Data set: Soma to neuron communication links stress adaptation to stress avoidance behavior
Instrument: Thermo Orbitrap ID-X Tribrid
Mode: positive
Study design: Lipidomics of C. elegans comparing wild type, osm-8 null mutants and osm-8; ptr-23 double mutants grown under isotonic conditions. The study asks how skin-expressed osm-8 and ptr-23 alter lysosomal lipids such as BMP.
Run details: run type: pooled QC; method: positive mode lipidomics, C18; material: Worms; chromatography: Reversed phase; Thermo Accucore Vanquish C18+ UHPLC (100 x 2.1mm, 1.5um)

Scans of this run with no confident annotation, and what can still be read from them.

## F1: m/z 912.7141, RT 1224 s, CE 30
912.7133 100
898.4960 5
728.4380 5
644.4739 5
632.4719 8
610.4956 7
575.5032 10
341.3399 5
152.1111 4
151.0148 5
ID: Best ion formula, uncertain: C58H96NaO6+. The spectrum may be mixed.

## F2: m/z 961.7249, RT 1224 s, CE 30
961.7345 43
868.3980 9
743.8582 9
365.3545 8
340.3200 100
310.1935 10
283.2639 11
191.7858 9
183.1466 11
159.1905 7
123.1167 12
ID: Best ion formula, uncertain: C62H98NaO6+. Another ion of the same compound would help confirm this. Some main peaks are unassigned, so the spectrum may be mixed. The spectrum may be mixed.

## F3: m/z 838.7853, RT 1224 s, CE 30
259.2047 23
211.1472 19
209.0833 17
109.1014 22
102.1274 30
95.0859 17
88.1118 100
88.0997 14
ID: Best ion formula, uncertain: C52H104NO6+.
Annotated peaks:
95.0859 C7H11+
109.1014 C8H13+
211.1472 C16H19+
259.2047 C18H27O+

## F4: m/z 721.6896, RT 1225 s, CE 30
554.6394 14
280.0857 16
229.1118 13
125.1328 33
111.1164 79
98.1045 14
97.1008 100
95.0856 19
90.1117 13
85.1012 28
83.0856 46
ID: Composition C46H90NO4+; not identified further. The selected precursor is its M+1 isotope peak.

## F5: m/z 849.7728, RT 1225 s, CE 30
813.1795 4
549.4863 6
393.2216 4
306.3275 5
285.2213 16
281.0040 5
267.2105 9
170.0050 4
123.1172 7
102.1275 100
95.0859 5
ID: Best ion formula, uncertain: C53H102NO6+. The selected precursor is its M+1 isotope peak.

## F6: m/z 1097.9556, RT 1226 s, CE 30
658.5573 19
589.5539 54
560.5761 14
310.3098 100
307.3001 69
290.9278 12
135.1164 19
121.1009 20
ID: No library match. Formula: undetermined. Fragments with one fitting formula: 135.1164 C10H15+, 121.1009 C9H13+.

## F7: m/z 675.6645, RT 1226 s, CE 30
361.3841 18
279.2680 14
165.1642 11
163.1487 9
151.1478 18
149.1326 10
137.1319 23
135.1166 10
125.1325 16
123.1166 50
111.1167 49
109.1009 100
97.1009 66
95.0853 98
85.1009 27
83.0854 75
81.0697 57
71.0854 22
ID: Best ion formula, uncertain: C45H87O3+. Another ion of the same compound would help confirm this.
Annotated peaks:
71.0854 C5H11+
81.0697 C6H9+
83.0854 C6H11+
85.1009 C6H13+
95.0853 C7H11+
97.1009 C7H13+
109.1009 C8H13+
111.1167 C8H15+
123.1166 C9H15+
125.1325 C9H17+
135.1166 C10H15+
137.1319 C10H17+
149.1326 C11H17+
151.1478 C11H19+
163.1487 C12H19+
165.1642 C12H21+
279.2680 C19H35O+

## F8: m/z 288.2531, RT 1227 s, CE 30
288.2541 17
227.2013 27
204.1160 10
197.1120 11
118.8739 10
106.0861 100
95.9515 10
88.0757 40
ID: Tentatively Lauryl diethanolamide, CCCCCCCCCCCC(=O)N(CCO)CCO or a related isomer (C16H33NO3, [M+H]+). This scan alone may not settle the call.
Candidates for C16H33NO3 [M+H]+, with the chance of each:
Lauryl diethanolamide, CCCCCCCCCCCC(=O)N(CCO)CCO 29%
something else 71%
Annotated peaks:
88.0757 C4H10NO+
106.0861 C4H12NO2+
288.2541 precursor

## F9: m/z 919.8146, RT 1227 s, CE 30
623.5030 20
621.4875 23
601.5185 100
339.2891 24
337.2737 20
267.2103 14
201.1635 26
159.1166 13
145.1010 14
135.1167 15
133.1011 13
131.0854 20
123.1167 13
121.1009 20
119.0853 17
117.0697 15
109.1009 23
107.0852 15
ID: Best ion formula, uncertain: C57H108NO7+.

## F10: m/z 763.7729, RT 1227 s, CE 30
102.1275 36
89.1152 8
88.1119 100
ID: Best ion formula, uncertain: C50H100NO3+. The selected precursor is its M+1 isotope peak.

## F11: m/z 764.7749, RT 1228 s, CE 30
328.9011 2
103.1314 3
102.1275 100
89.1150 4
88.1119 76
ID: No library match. Formula: undetermined. Fragments with one fitting formula: 102.1275 C6H16N+, 88.1119 C5H14N+. The spectrum may be mixed.

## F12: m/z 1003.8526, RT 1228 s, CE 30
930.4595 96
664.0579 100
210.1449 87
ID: Best ion formula, uncertain: C65H112NO6+. The selected precursor is its M+1 isotope peak.

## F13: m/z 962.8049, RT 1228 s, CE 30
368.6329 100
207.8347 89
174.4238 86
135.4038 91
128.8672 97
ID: Best ion formula, uncertain: C62H106NO6+. The selected precursor is its M+2 isotope peak.

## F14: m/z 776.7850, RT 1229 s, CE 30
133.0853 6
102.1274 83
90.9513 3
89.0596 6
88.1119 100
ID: Best ion formula, uncertain: C51H102NO3+.
Annotated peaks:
88.1119 C5H14N+
102.1274 C6H16N+

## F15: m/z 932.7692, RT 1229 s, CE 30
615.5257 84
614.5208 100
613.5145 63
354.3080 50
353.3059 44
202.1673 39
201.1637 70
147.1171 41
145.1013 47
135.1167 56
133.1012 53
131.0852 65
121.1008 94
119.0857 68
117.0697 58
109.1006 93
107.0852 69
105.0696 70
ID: Composition C60H102NO6+; not identified further. Likely class: Glycerolipids.
Annotated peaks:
105.0696 C8H9+
107.0852 C8H11+
109.1006 C8H13+
117.0697 C9H9+
119.0857 C9H11+
121.1008 C9H13+
131.0852 C10H11+
133.1012 C10H13+
135.1167 C10H15+
145.1013 C11H13+
147.1171 C11H15+
201.1637 C15H21+

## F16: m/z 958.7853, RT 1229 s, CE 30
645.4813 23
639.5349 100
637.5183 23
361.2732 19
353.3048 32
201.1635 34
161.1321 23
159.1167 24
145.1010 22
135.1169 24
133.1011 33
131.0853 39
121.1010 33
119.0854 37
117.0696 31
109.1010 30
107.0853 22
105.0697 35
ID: Ion C62H104NO6+, likely [M+NH4]+ of C62H100O6; structure open.
Annotated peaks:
105.0697 C8H9+
107.0853 C8H11+
109.1010 C8H13+
117.0696 C9H9+
119.0854 C9H11+
121.1010 C9H13+
131.0853 C10H11+
133.1011 C10H13+
135.1169 C10H15+
145.1010 C11H13+
159.1167 C12H15+
161.1321 C12H17+
201.1635 C15H21+
353.3048 C22H41O3+
361.2732 C23H37O3+
637.5183 C42H69O4+
639.5349 C42H71O4+

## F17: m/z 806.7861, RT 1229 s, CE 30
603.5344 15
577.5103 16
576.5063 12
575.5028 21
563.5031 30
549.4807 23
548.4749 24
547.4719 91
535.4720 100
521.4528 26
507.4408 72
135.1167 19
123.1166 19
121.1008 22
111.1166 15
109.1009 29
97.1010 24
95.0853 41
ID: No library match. Formula: undetermined. Fragments with one fitting formula: 135.1167 C10H15+, 123.1166 C9H15+, 121.1008 C9H13+, 111.1166 C8H15+, 109.1009 C8H13+, 97.1010 C7H13+, 95.0853 C7H11+. The spectrum may be mixed.

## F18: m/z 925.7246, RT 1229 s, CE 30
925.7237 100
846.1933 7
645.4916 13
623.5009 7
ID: Composition C59H98NaO6+; not identified further. Another ion of the same compound would help confirm this.

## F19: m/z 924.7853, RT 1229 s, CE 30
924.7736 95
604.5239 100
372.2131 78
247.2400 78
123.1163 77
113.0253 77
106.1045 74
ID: Best ion formula, uncertain: C59H104NO6+. The selected precursor is its M+2 isotope peak.

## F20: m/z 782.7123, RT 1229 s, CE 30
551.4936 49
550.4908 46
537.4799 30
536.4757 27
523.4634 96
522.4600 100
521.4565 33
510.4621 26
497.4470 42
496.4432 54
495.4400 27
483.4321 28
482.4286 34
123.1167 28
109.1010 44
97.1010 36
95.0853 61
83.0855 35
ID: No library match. Formula: undetermined. Fragments with one fitting formula: 123.1167 C9H15+, 109.1010 C8H13+, 97.1010 C7H13+, 95.0853 C7H11+, 83.0855 C6H11+.

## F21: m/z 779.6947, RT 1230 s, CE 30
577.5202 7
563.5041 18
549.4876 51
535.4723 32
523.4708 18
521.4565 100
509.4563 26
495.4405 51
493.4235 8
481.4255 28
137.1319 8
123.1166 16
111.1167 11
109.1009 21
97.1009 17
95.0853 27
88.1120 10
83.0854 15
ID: Best ion formula, uncertain: C48H92NO6+. The spectrum may be mixed.

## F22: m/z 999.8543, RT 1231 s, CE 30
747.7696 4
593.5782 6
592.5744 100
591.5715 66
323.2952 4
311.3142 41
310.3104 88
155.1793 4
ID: Best ion formula, uncertain: C59H117NO8P+. The selected precursor is its M+1 isotope peak.

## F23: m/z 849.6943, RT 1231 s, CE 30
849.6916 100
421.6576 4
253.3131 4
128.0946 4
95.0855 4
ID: Composition C53H94NaO6+; not identified further. Another ion of the same compound would help confirm this.

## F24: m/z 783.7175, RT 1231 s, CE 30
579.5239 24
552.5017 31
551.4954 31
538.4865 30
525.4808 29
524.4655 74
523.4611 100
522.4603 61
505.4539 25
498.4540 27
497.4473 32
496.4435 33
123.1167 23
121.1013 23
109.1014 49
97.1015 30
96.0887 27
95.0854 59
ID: Best ion formula, uncertain: C47H95N2O6+. Another ion of the same compound would help confirm this.

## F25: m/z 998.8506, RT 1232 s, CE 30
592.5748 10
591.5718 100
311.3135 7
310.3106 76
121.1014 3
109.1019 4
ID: Best ion formula, uncertain: C59H117NO8P+.
